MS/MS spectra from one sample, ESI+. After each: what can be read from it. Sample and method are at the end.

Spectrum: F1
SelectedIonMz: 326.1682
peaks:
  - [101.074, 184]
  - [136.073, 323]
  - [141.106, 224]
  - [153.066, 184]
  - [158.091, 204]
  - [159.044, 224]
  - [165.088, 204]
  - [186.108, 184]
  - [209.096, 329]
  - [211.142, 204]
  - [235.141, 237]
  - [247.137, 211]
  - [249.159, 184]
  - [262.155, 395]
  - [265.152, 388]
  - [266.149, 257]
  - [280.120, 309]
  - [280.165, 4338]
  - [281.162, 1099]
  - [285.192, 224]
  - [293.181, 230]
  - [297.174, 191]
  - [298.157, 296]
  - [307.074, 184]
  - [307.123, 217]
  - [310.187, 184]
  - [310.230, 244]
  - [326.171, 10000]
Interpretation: Likely formula C15H23N3O5 ([M+H]+, ion C15H24N3O5+). Likely class: Carboxylic acids and derivatives. This scan alone may not settle the call. It comes off at 2.1 min.
Peak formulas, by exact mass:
- 153.066 C7H9N2O2+
- 158.091 C6H12N3O2+
- 159.044 C10H7O2+
- 165.088 C5H13N2O4+
- 211.142 C11H19N2O2+
- 249.159 C14H21N2O2+
- 262.155 C14H20N3O2+
- 265.152 C14H21N2O3+
- 266.149 C13H20N3O3+
- 280.120 C14H18NO5+
- 280.165 C14H22N3O3+
- 326.171 C15H24N3O5+ precursor
Structure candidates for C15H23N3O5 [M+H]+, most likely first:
- 14% O=C(O)CCCCCCCC(=O)NC(Cc1cnc[nH]1)C(=O)O (in silico)
- 86% something else

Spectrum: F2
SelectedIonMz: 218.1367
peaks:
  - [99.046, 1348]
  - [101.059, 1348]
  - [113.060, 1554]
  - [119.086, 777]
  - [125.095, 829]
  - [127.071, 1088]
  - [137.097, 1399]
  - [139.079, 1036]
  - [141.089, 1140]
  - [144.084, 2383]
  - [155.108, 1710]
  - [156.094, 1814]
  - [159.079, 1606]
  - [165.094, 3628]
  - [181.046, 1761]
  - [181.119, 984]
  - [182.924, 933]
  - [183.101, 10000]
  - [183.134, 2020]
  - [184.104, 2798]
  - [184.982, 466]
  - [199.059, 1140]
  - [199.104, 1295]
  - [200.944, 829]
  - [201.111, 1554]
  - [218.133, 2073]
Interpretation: Best ion formula, uncertain: C10H20NO4+. It comes off at 2.0 min.

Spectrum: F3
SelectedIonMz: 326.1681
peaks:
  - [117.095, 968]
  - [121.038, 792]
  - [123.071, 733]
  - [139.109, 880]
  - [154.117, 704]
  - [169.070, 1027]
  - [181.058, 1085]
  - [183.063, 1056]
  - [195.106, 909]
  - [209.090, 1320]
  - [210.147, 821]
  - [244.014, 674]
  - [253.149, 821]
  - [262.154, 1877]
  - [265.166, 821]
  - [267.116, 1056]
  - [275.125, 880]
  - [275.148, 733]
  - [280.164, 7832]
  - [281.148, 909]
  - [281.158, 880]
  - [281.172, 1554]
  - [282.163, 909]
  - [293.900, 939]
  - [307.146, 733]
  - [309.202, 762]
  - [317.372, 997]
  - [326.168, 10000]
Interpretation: Likely formula C15H23N3O5 ([M+H]+, ion C15H24N3O5+). Likely class: Carboxylic acids and derivatives. This scan alone may not settle the call. It comes off at 2.1 min.
Peak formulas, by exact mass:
- 121.038 C6H5N2O+
- 209.090 C10H13N2O3+
- 262.154 C14H20N3O2+
- 280.164 C14H22N3O3+
- 281.148 C14H21N2O4+
- 326.168 C15H24N3O5+ precursor
Structure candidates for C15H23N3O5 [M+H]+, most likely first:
- 14% O=C(O)CCCCCCCC(=O)NC(Cc1cnc[nH]1)C(=O)O (in silico)
- 86% something else

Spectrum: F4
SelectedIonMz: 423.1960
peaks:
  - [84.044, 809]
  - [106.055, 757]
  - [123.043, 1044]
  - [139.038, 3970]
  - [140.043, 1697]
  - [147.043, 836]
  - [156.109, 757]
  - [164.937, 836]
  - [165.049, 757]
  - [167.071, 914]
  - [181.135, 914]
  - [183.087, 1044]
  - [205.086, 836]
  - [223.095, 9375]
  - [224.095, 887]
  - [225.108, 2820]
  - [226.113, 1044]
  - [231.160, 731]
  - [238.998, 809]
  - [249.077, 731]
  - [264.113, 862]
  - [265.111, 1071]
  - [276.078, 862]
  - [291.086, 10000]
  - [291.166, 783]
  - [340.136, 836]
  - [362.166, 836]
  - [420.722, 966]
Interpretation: Best ion formula, uncertain: C20H32NaO8+. This scan alone may not settle the call. It comes off at 2.0 min.
Peak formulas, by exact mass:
- 167.071 C9H11O3+
- 183.087 C6H15O6+
- 205.086 C12H13O3+
- 225.108 C10H18NaO4+
- 231.160 C12H23O4+
- 291.086 C13H16NaO6+

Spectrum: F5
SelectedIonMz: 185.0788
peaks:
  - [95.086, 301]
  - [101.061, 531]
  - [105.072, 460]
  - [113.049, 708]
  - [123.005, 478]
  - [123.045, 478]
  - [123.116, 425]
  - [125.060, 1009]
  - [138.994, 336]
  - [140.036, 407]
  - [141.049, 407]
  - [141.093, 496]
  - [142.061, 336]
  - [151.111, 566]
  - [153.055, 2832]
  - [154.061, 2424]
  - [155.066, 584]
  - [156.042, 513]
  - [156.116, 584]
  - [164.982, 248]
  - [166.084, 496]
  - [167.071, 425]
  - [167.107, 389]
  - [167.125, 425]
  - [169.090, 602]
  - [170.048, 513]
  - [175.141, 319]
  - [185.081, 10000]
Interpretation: Likely formula C9H12O4 ([M+H]+, ion C9H13O4+). This scan alone may not settle the call. It comes off at 2.2 min.
Peak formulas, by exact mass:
- 95.086 C7H11+
- 101.061 C5H9O2+
- 123.045 C7H7O2+
- 125.060 C7H9O2+
- 153.055 C8H9O3+
- 167.071 C9H11O3+
- 185.081 C9H13O4+ precursor
Structure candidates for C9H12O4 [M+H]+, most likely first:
- 29% 3,4,5-Trimethoxyphenol, COc1cc(O)cc(OC)c1OC
- 10% 2,4,5-trimethoxyphenol, COc1cc(OC)c(OC)cc1O
- 4% 2,3,5-trimethoxyphenol, COc1cc(O)c(OC)c(OC)c1
- 57% something else

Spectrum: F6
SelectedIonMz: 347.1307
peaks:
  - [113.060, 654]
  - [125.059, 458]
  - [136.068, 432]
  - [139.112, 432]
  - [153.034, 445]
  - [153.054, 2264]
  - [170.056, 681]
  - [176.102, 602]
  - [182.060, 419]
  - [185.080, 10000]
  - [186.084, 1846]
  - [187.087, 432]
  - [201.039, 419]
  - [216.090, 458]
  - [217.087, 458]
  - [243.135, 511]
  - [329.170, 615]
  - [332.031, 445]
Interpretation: Likely formula C15H22O9 ([M+H]+, ion C15H23O9+). It comes off at 2.3 min.
Peak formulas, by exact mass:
- 113.060 C6H9O2+
- 125.059 C7H9O2+
- 139.112 C9H15O+
- 153.054 C8H9O3+
- 185.080 C9H13O4+
- 201.039 C8H9O6+
- 217.087 C13H13O3+

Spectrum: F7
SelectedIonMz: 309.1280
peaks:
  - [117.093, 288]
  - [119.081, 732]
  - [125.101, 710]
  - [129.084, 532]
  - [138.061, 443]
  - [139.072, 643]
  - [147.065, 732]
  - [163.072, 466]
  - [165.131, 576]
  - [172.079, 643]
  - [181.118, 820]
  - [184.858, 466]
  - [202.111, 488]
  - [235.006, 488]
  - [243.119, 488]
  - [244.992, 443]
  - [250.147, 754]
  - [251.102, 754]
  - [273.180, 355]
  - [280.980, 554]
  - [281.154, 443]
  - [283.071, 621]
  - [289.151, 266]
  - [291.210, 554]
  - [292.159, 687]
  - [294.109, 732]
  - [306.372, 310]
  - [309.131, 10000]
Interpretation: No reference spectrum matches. No formula scored well. Losses from the precursor: C6H10O4 to 163.072. Fragments with one fitting formula: 117.093 C6H13O2+. It comes off at 2.2 min.

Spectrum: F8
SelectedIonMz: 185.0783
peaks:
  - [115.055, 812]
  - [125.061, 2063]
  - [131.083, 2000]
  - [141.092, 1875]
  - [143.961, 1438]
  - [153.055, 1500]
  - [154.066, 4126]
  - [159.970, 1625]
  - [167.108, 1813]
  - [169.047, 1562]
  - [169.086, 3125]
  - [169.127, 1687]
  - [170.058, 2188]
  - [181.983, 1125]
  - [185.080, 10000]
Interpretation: Ion formula C9H13O4+; adduct and structure open. This scan alone may not settle the call. It comes off at 2.2 min.

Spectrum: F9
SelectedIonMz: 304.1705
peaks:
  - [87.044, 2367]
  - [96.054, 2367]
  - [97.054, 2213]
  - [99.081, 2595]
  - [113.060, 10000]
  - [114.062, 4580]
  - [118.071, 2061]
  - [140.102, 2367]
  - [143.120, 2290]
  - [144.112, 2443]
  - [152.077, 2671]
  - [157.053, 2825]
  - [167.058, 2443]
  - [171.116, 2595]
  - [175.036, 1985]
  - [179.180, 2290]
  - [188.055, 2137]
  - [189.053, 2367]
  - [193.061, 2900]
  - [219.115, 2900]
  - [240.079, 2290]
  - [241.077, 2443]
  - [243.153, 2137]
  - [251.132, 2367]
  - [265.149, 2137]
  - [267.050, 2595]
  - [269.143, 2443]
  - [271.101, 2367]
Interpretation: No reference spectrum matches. No formula scored well. Fragments with one fitting formula: 144.112 C6H14N3O+, 87.044 C4H7O2+. It comes off at 2.2 min.

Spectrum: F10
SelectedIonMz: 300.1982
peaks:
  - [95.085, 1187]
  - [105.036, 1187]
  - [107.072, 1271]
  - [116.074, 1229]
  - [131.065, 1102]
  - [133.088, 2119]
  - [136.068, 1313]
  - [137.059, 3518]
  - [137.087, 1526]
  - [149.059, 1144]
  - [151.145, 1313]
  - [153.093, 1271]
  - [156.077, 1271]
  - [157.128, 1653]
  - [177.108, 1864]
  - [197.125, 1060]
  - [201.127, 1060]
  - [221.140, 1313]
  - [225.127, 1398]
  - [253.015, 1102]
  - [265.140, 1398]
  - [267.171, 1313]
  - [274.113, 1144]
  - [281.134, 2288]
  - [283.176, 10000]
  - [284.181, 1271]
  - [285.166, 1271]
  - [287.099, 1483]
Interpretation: Best ion formula, uncertain: C12H30NO7+. This scan alone may not settle the call. It comes off at 2.1 min.

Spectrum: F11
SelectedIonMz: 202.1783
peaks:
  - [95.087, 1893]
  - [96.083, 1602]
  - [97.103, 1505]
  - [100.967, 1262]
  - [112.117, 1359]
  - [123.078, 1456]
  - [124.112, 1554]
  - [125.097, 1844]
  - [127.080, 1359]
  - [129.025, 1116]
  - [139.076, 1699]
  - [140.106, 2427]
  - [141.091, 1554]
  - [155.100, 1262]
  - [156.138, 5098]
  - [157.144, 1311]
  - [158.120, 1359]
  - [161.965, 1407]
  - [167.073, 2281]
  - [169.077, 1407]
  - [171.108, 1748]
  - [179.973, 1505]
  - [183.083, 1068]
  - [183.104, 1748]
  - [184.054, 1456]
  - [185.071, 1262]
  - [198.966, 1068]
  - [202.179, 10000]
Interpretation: Best ion formula, uncertain: C11H24NO2+. This scan alone may not settle the call. It comes off at 2.1 min.

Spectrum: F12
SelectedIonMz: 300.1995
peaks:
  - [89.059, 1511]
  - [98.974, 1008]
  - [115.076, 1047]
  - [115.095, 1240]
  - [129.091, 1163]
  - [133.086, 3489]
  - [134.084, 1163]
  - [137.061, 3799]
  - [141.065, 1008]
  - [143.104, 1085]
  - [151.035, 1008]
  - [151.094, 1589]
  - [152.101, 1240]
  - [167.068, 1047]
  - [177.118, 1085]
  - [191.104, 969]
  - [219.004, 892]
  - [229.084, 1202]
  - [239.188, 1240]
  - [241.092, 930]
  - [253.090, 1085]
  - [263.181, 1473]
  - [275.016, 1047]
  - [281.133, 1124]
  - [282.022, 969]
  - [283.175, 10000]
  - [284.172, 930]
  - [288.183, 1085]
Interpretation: Likely Hexaethylene glycol, OCCOCCOCCOCCOCCOCCO (C12H26O7, [M+NH4]+). This scan alone may not settle the call. It comes off at 2.1 min.
Peak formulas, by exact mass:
- 89.059 C4H9O2+ (*CCOCCO)
- 115.076 C6H11O2+
- 129.091 C7H13O2+
- 133.086 C6H13O3+ (*CCOCCOCCO)
- 137.061 C8H9O2+
- 283.175 C12H27O7+
- 284.172 C11H26NO7+
Structure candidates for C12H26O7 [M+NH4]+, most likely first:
- 78% Hexaethylene glycol, OCCOCCOCCOCCOCCOCCO
- 22% something else

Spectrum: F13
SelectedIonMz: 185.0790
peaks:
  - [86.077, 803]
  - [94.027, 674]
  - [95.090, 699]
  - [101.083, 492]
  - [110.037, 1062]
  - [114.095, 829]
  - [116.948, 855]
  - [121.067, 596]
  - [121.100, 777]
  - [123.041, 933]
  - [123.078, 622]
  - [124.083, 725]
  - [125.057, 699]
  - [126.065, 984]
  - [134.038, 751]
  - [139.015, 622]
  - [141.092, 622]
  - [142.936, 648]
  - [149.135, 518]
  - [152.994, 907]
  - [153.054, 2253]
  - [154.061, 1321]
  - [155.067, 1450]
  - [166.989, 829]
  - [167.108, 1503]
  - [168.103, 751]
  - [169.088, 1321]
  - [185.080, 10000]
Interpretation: Ion formula C9H13O4+; adduct and structure open. This scan alone may not settle the call. It comes off at 2.2 min.

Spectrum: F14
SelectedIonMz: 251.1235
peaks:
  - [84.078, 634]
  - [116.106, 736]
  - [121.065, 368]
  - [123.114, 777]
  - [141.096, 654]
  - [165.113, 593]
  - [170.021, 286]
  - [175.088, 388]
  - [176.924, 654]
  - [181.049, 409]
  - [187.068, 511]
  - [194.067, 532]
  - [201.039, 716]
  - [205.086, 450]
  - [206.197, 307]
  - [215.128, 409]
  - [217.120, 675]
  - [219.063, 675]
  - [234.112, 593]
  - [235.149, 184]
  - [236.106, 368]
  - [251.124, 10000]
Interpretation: Best ion formula, uncertain: C12H20NaO4+. This scan alone may not settle the call. It comes off at 2.2 min.

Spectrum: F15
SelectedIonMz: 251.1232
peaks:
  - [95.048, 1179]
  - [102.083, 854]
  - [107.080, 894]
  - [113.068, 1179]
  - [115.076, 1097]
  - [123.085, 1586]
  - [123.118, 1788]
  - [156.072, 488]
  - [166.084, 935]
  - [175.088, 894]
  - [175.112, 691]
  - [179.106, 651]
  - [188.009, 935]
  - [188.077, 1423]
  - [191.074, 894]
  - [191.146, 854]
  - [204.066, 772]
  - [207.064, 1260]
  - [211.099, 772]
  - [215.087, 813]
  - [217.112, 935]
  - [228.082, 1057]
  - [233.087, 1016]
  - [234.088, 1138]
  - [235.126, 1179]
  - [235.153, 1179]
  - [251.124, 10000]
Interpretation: Best ion formula, uncertain: C12H20NaO4+. This scan alone may not settle the call. It comes off at 2.3 min.

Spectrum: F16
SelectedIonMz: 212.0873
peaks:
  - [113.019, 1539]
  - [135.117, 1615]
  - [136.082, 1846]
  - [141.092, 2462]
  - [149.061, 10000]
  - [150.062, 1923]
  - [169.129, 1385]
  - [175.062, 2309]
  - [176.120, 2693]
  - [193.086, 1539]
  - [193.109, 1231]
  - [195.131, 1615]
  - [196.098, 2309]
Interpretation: Best ion formula, uncertain: C8H15NNaO4+. This ion alone may not settle the call. Some main peaks are unassigned, so the spectrum may be mixed. It comes off at 2.1 min.

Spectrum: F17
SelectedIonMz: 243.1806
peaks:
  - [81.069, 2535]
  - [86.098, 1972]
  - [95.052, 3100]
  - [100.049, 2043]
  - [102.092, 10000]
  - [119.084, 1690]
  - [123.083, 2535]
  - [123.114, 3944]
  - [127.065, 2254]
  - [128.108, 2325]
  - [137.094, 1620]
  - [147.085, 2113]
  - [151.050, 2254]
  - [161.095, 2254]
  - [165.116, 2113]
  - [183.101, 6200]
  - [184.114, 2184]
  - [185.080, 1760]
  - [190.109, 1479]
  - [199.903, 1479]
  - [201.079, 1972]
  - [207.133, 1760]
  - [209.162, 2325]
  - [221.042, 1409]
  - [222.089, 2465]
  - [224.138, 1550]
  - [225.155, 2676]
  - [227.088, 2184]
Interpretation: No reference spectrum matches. No formula scored well. Fragments with one fitting formula: 100.049 C3H6N3O+, 86.098 C5H12N+. Commonly read as 86.098 (leucine or isoleucine immonium), though other structures fit. It comes off at 2.0 min.

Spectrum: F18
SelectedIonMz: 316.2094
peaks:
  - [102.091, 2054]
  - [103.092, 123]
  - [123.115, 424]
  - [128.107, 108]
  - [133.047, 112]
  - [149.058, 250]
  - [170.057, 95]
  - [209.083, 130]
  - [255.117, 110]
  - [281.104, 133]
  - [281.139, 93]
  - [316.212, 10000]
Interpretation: Likely formula C16H29NO5 ([M+H]+, ion C16H30NO5+). This scan alone may not settle the call. It comes off at 2.2 min.
Peak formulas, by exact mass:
- 102.091 C5H12NO+
- 123.115 C9H15+
- 128.107 C7H14NO+
- 149.058 C9H9O2+
- 316.212 C16H30NO5+ precursor
Structure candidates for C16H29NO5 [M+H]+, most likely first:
- 9% COC(=O)CCC(=O)OCCN1C(C)(C)CC(O)CC1(C)C
- 3% CC1(C)CC(OC(=O)CCCC(=O)O)CC(C)(C)N1CCO (in silico)
- 88% something else

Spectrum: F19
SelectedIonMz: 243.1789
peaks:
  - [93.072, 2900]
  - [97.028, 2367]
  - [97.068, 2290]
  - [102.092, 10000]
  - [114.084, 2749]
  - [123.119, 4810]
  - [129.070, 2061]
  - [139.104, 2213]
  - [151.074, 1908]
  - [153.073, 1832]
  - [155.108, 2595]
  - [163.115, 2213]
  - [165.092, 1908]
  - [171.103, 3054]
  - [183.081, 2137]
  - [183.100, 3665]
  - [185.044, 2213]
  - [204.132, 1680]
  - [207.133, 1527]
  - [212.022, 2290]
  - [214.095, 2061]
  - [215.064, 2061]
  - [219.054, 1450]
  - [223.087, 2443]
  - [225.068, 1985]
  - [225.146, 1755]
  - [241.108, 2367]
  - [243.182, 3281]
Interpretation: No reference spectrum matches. No formula scored well. Fragments with one fitting formula: 123.119 C9H15+, 93.072 C7H9+. It comes off at 2.0 min.

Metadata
Organism or sample type: Homo sapiens
MS platform: maXis
Time: Week 3
Clinical group: healthy
Method: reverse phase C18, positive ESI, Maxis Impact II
Material: skin swab, lower back
Study: Lululemon clothes study
